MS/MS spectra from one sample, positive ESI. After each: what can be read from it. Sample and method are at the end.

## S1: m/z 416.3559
416.3511 | 100 C27H46NO2+ precursor; 273.2195 | 15 C19H29O+; 398.3395 | 11 C27H44NO+ (H2O lost); 161.1306 | 10 C12H17+; 255.2097 | 9 C19H27+; 399.3402 | 3; 274.2232 | 3; 414.3309 | 2; 256.2118 | 2; 147.1158 | 2 C11H15+; 159.1155 | 2 C12H15+; 162.1337 | 2; 126.1266 | 1 C8H16N+; 124.1101 | 1 C8H14N+; 145.0987 | 1 C11H13+; 149.1315 | 1 C11H17+; 173.1308 | 1 C13H17+; 135.1155 | 1 C10H15+; 213.1566 | 1; 114.0904 | 1 C6H12NO+
Interpretation: [M+H]+ of C27H45NO2, probably Tomatidine, CC1CCC2(NC1)OC1CC3C4CCC5CC(O)CCC5(C)C4CCC3(C)C1C2C. Class: Steroids and steroid derivatives. Observed at 178 s.
Candidates for C27H45NO2 [M+H]+, with the chance of each: Tomatidine, CC1CCC2(NC1)OC1CC3C4CCC5CC(O)CCC5(C)C4CCC3(C)C1C2C 0.75 | other 0.25

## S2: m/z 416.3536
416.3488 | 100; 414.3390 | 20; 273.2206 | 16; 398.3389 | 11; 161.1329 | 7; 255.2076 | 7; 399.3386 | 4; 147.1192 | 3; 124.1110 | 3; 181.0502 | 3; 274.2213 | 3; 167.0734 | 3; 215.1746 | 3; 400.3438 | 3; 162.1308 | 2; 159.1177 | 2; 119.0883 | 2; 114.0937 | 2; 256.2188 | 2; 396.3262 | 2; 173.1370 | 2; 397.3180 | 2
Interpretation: [M+H]+ of C27H45NO2; best candidate, uncertain: Tomatidine, CC1CCC2(NC1)OC1CC3C4CCC5CC(O)CCC5(C)C4CCC3(C)C1C2C. Observed at 196 s.

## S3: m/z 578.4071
578.4045 | 100 C33H56NO7+ precursor; 255.2100 | 16 C19H27+; 576.3905 | 7; 161.1304 | 7 C12H17+; 560.3925 | 6 C33H54NO6+ (H2O lost); 256.2152 | 4; 561.3956 | 3; 435.2738 | 3 C25H39O6+; 147.1159 | 3 C11H15+; 273.2222 | 3 C19H29O+; 159.1151 | 2 C12H15+; 126.1270 | 2 C8H16N+; 114.0903 | 1 C6H12NO+; 145.1020 | 1 C11H13+; 133.1022 | 1 C10H13+; 124.1116 | 1 C8H14N+; 436.2795 | 1; 162.1371 | 1; 173.1282 | 1; 107.0832 | 1 C8H11+; 215.1769 | 1 C16H23+; 253.1945 | 1 C19H25+
Interpretation: Tentatively CC1CCC2(NC1)OC1CC3C4CCC5CC(OC6OC(CO)C(O)C(O)C6O)CCC5(C)C4CCC3(C)C1C2C or a related isomer (C33H55NO7, [M+H]+). Class: Steroids and steroid derivatives. Observed at 198 s.
Candidates for C33H55NO7 [M+H]+, with the chance of each: CC1CCC2(NC1)OC1CC3C4CCC5CC(OC6OC(CO)C(O)C(O)C6O)CCC5(C)C4CCC3(C)C1C2C 0.69 | other 0.31

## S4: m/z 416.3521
416.3493 | 100 C27H46NO2+ precursor; 273.2228 | 12 C19H29O+; 161.1299 | 10 C12H17+; 255.2093 | 10 C19H27+; 398.3414 | 9 C27H44NO+ (H2O lost); 414.3298 | 9; 167.0666 | 7; 274.2263 | 4; 159.1147 | 4 C12H15+; 399.3509 | 3; 147.1147 | 3 C11H15+; 126.1233 | 2; 135.1208 | 2; 163.1107 | 2 C11H15O+; 133.0955 | 2; 191.0651 | 2; 162.1350 | 2; 121.1002 | 1 C9H13+; 157.1013 | 1 C12H13+; 181.0538 | 1; 145.0597 | 1; 173.0545 | 1
Interpretation: [M+H]+ of C27H45NO2; best candidate, uncertain: Tomatidine, CC1CCC2(NC1)OC1CC3C4CCC5CC(O)CCC5(C)C4CCC3(C)C1C2C. Class: Steroids and steroid derivatives. Observed at 199 s.
Candidates for C27H45NO2 [M+H]+, with the chance of each: Tomatidine, CC1CCC2(NC1)OC1CC3C4CCC5CC(O)CCC5(C)C4CCC3(C)C1C2C 0.69 | other 0.31

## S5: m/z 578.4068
578.4051 | 100 C33H56NO7+ precursor; 255.2097 | 14 C19H27+; 560.3947 | 8 C33H54NO6+ (H2O lost); 576.3868 | 7; 161.1321 | 5 C12H17+; 256.2106 | 3; 561.4003 | 3; 435.2742 | 3 C25H39O6+; 147.1159 | 2 C11H15+; 273.2217 | 2 C19H29O+; 97.0273 | 1 C5H5O2+; 436.2807 | 1; 159.1183 | 1; 559.3881 | 1; 162.1357 | 1; 107.0859 | 1 C8H11+; 126.1284 | 1 C8H16N+; 114.0900 | 1 C6H12NO+; 133.0989 | 1 C10H13+; 124.1137 | 1; 562.4036 | 1; 253.1914 | 1 C19H25+
Interpretation: Tentatively CC1CCC2(NC1)OC1CC3C4CCC5CC(OC6OC(CO)C(O)C(O)C6O)CCC5(C)C4CCC3(C)C1C2C or a related isomer (C33H55NO7, [M+H]+). Class: Steroids and steroid derivatives. Observed at 202 s.
Candidates for C33H55NO7 [M+H]+, with the chance of each: CC1CCC2(NC1)OC1CC3C4CCC5CC(OC6OC(CO)C(O)C(O)C6O)CCC5(C)C4CCC3(C)C1C2C 0.70 | other 0.30

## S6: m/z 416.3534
416.3509 | 100 C27H46NO2+ precursor; 273.2195 | 15 C19H29O+; 161.1336 | 11 C12H17+; 398.3423 | 9 C27H44NO+ (H2O lost); 414.3315 | 8; 255.2115 | 8 C19H27+; 167.0682 | 6; 271.1938 | 5; 123.0441 | 4 C7H7O2+; 399.3414 | 4; 181.0436 | 3; 135.1209 | 3; 161.0556 | 3; 400.3472 | 3; 191.0679 | 3; 213.1633 | 2 C16H21+; 355.7224 | 2; 107.0518 | 2; 173.0694 | 2; 256.2212 | 2; 121.0582 | 2; 199.0714 | 2
Interpretation: [M+H]+ of C27H45NO2; best candidate, uncertain: Tomatidine, CC1CCC2(NC1)OC1CC3C4CCC5CC(O)CCC5(C)C4CCC3(C)C1C2C. Class: Steroids and steroid derivatives. Observed at 202 s.
Candidates for C27H45NO2 [M+H]+, with the chance of each: Tomatidine, CC1CCC2(NC1)OC1CC3C4CCC5CC(O)CCC5(C)C4CCC3(C)C1C2C 0.58 | CC1=C(CCC(C)CN)OC2CC3C4CCC5CC(O)CCC5(C)C4CCC3(C)C12 0.11 | CC(CN)CCC12CC1C1C(CC3C4CCC5CC(O)CCC5(C)C4CCC31C)O2 0.05 | other 0.26

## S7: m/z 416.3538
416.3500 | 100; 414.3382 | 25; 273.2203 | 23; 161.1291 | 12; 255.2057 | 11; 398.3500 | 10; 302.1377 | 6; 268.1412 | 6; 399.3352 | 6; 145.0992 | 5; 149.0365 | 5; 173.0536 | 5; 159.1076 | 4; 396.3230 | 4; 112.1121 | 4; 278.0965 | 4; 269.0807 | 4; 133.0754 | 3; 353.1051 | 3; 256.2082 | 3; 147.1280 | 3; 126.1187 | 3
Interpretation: Ion formula C27H46NO2+; adduct and structure open. Observed at 214 s.

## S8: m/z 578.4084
578.4033 | 100 C33H56NO7+ precursor; 255.2098 | 13 C19H27+; 576.3882 | 11; 560.3945 | 8 C33H54NO6+ (H2O lost); 161.1338 | 6; 273.2216 | 3 C19H29O+; 435.2718 | 3 C25H39O6+; 114.0921 | 3 C6H12NO+; 561.3960 | 2; 147.1145 | 2 C11H15+; 173.1302 | 2 C13H17+; 256.2121 | 2; 159.1191 | 2; 133.1016 | 2 C10H13+; 253.1879 | 2; 562.3908 | 1; 135.1111 | 1; 97.0256 | 1; 124.1155 | 1; 416.3454 | 1; 109.0992 | 1 C8H13+; 145.0464 | 1
Interpretation: Tentatively CC1CCC2(NC1)OC1CC3C4CCC5CC(OC6OC(CO)C(O)C(O)C6O)CCC5(C)C4CCC3(C)C1C2C or a related isomer (C33H55NO7, [M+H]+). Class: Steroids and steroid derivatives. Observed at 220 s.
Candidates for C33H55NO7 [M+H]+, with the chance of each: CC1CCC2(NC1)OC1CC3C4CCC5CC(OC6OC(CO)C(O)C(O)C6O)CCC5(C)C4CCC3(C)C1C2C 0.66 | other 0.34

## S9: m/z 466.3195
412.2815 | 100 C26H38NO3+ (3 H2O lost); 337.2523 | 59 C24H33O+; 319.2407 | 29 C24H31+; 413.2875 | 25; 338.2507 | 24 C16H36NO6+; 227.1507 | 12; 213.1624 | 12 C16H21+; 320.2444 | 11; 211.1420 | 10; 225.1607 | 9 C17H21+; 209.1298 | 8 C16H17+; 105.0657 | 7; 293.2162 | 7; 414.2834 | 7; 295.2510 | 7; 185.1300 | 6 C14H17+; 310.2584 | 6; 255.1842 | 6; 184.1207 | 6; 237.1525 | 6; 309.2546 | 6 C23H33+; 355.2540 | 6
Interpretation: [M+H]+ of C26H43NO6; best candidate, uncertain: glycocholic acid, CC(CCC(=O)NCC(=O)O)C1CCC2C3C(O)CC4CC(O)CCC4(C)C3CC(O)C12C. Class: Steroids and steroid derivatives. Observed at 223 s.
Candidates for C26H43NO6 [M+H]+, with the chance of each: glycocholic acid, CC(CCC(=O)NCC(=O)O)C1CCC2C3C(O)CC4CC(O)CCC4(C)C3CC(O)C12C 0.53 | CC(CCC(=O)NCC(=O)O)C1CCC2C3(O)CCC4CC(O)CCC4(C)C3CC(O)C12C 0.06 | other 0.41

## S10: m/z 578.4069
578.4053 | 100 C33H56NO7+ precursor; 255.2095 | 16 C19H27+; 271.2050 | 14 C19H27O+; 253.1943 | 14 C19H25+; 576.3892 | 10; 560.3884 | 8 C33H54NO6+ (H2O lost); 161.1324 | 6 C12H17+; 159.1164 | 6 C12H15+; 561.3986 | 4; 254.1994 | 4; 256.2142 | 4; 145.1001 | 4 C11H13+; 147.1156 | 3 C11H15+; 133.0977 | 3; 415.3115 | 3; 272.2060 | 3; 435.2757 | 3 C25H39O6+; 157.1045 | 2; 121.1039 | 2; 273.2228 | 2 C19H29O+; 126.1182 | 2; 416.3484 | 2 C27H46NO2+
Interpretation: C33H56NO7+; most likely C33H55NO7 as [M+H]+. No structure assigned. Class: Steroids and steroid derivatives. Observed at 224 s.
Candidates for C33H55NO7 [M+H]+, with the chance of each: CC1CCC2(NC1)OC1CC3C4CCC5CC(OC6OC(CO)C(O)C(O)C6O)CCC5(C)C4CCC3(C)C1C2C 0.44 | Capsicastrine, CC1CCC(C(C)C2C(O)CC3C4CC=C5CC(OC6OC(CO)C(O)C(O)C6O)CCC5(C)C4CCC32C)NC1 0.13 | other 0.43

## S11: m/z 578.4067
578.4014 | 100 C33H56NO7+ precursor; 255.2083 | 20 C19H27+; 560.3918 | 8 C33H54NO6+ (H2O lost); 161.1346 | 8; 256.2122 | 6; 435.2698 | 6 C25H39O6+; 576.3796 | 5; 273.2171 | 5 C19H29O+; 561.3904 | 4; 114.0890 | 3 C6H12NO+; 147.1152 | 3 C11H15+; 254.1950 | 3; 253.1953 | 2 C19H25+; 133.0979 | 2; 383.1755 | 2; 271.2129 | 2; 269.1962 | 2; 124.1066 | 2; 127.0353 | 1; 159.1139 | 1; 436.2729 | 1; 131.0878 | 1
Interpretation: Tentatively CC1CCC2(NC1)OC1CC3C4CCC5CC(OC6OC(CO)C(O)C(O)C6O)CCC5(C)C4CCC3(C)C1C2C or a related isomer (C33H55NO7, [M+H]+). Class: Steroids and steroid derivatives. Observed at 229 s.
Candidates for C33H55NO7 [M+H]+, with the chance of each: CC1CCC2(NC1)OC1CC3C4CCC5CC(OC6OC(CO)C(O)C(O)C6O)CCC5(C)C4CCC3(C)C1C2C 0.56 | Capsicastrine, CC1CCC(C(C)C2C(O)CC3C4CC=C5CC(OC6OC(CO)C(O)C(O)C6O)CCC5(C)C4CCC32C)NC1 0.06 | other 0.38

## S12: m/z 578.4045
578.4035 | 100 C33H56NO7+ precursor; 255.2098 | 20 C19H27+; 161.1319 | 12 C12H17+; 560.3923 | 9 C33H54NO6+ (H2O lost); 576.3836 | 9; 435.2708 | 6 C25H39O6+; 147.1143 | 5 C11H15+; 145.1004 | 4 C11H13+; 256.2065 | 2 C18H26N+; 273.2181 | 2 C19H29O+; 109.0974 | 2; 124.1112 | 2 C8H14N+; 173.1291 | 2; 253.1985 | 2; 561.3745 | 2 C33H53O7+ (NH3 lost); 436.2788 | 2; 162.1328 | 2; 271.2070 | 1 C19H27O+; 119.0883 | 1; 174.1286 | 1 C12H16N+; 97.0255 | 1; 121.1035 | 1
Interpretation: Tentatively CC1CCC2(NC1)OC1CC3C4CCC5CC(OC6OC(CO)C(O)C(O)C6O)CCC5(C)C4CCC3(C)C1C2C or a related isomer (C33H55NO7, [M+H]+). Class: Steroids and steroid derivatives. This scan alone may not settle the call. Observed at 235 s.
Candidates for C33H55NO7 [M+H]+, with the chance of each: CC1CCC2(NC1)OC1CC3C4CCC5CC(OC6OC(CO)C(O)C(O)C6O)CCC5(C)C4CCC3(C)C1C2C 0.55 | Capsicastrine, CC1CCC(C(C)C2C(O)CC3C4CC=C5CC(OC6OC(CO)C(O)C(O)C6O)CCC5(C)C4CCC32C)NC1 0.05 | other 0.40

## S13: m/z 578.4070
578.4027 | 100 C33H56NO7+ precursor; 255.2102 | 12 C19H27+; 576.3848 | 10; 560.3909 | 8 C33H54NO6+ (H2O lost); 161.1308 | 7 C12H17+; 273.2201 | 6 C19H29O+; 159.1137 | 5; 561.3884 | 5; 435.2669 | 3 C25H39O6+; 147.1131 | 3; 256.2145 | 3; 145.0968 | 2; 114.0915 | 2 C6H12NO+; 157.0986 | 2 C12H13+; 124.1159 | 2; 253.2070 | 2; 558.3882 | 2; 133.0980 | 1; 436.2663 | 1 C24H38NO6+; 466.1921 | 1; 162.1289 | 1; 239.0225 | 1
Interpretation: C33H56NO7+; most likely C33H55NO7 as [M+H]+. No structure assigned. Class: Steroids and steroid derivatives. Observed at 238 s.
Candidates for C33H55NO7 [M+H]+, with the chance of each: CC1CCC2(NC1)OC1CC3C4CCC5CC(OC6OC(CO)C(O)C(O)C6O)CCC5(C)C4CCC3(C)C1C2C 0.43 | Capsicastrine, CC1CCC(C(C)C2C(O)CC3C4CC=C5CC(OC6OC(CO)C(O)C(O)C6O)CCC5(C)C4CCC32C)NC1 0.19 | other 0.38

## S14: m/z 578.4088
578.4042 | 100 C33H56NO7+ precursor; 255.2101 | 15 C19H27+; 560.3909 | 9 C33H54NO6+ (H2O lost); 576.3875 | 8; 161.1291 | 6; 256.2166 | 5; 273.2180 | 4 C19H29O+; 145.1032 | 3; 561.3954 | 3; 435.2708 | 3 C25H39O6+; 162.1353 | 3; 105.0718 | 2; 109.1020 | 2 C8H13+; 147.1159 | 2 C11H15+; 436.2774 | 2; 253.1941 | 2 C19H25+; 121.1014 | 2 C9H13+; 197.1152 | 2 C11H17O3+; 126.1262 | 1 C8H16N+; 127.0382 | 1 C6H7O3+; 257.2242 | 1 C19H29+; 274.2255 | 1
Interpretation: Tentatively CC1CCC2(NC1)OC1CC3C4CCC5CC(OC6OC(CO)C(O)C(O)C6O)CCC5(C)C4CCC3(C)C1C2C or a related isomer (C33H55NO7, [M+H]+). Class: Steroids and steroid derivatives. Observed at 241 s.
Candidates for C33H55NO7 [M+H]+, with the chance of each: CC1CCC2(NC1)OC1CC3C4CCC5CC(OC6OC(CO)C(O)C(O)C6O)CCC5(C)C4CCC3(C)C1C2C 0.64 | other 0.36

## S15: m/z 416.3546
416.3501 | 100 C27H46NO2+ precursor; 273.2205 | 17 C19H29O+; 161.1294 | 15; 398.3387 | 12 C27H44NO+ (H2O lost); 255.2080 | 10 C19H27+; 261.0312 | 8; 414.3266 | 5; 399.3342 | 5; 274.2305 | 5; 243.0604 | 4; 131.0833 | 4 C10H11+; 396.3151 | 4; 162.1324 | 4; 159.1142 | 3 C12H15+
Interpretation: Tentatively Tomatidine, CC1CCC2(NC1)OC1CC3C4CCC5CC(O)CCC5(C)C4CCC3(C)C1C2C or a related isomer (C27H45NO2, [M+H]+). This scan alone may not settle the call. Observed at 241 s.
Candidates for C27H45NO2 [M+H]+, with the chance of each: Tomatidine, CC1CCC2(NC1)OC1CC3C4CCC5CC(O)CCC5(C)C4CCC3(C)C1C2C 0.27 | Teinemine, CC1CCC(C(C)C2C(O)CC3C4CC=C5CC(O)CCC5(C)C4CCC32C)NC1 0.08 | other 0.65

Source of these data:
Organisms in the study include: Solanum lycopersicum, Capsicum annuum, Solanum umbelliferum
Mass spectrometer: micrOTOF-Q II
Study design: Untargeted LC-MS/MS metabolomics of dissected aerial tissues of nightshade plants (tomato, pepper, bluewitch nightshade) to map metabolite distribution across plant parts for 3D ion maps. Tissue types such as leaf, stem, flower and fruit are compared.
Preparation in this study: Tissue extracted in 2:2:1 ethyl acetate:methanol:water with bead beating, dried, resuspended in 9:1 methanol:water; Agilent 1290 UHPLC, C18 Kinetex column, Bruker QTOF ESI positive, DDA.
Extract: ethyl acetate:methanol:water 2:2:1
Material: stem
Data set: 3D Nightshades MTQ
MassIVE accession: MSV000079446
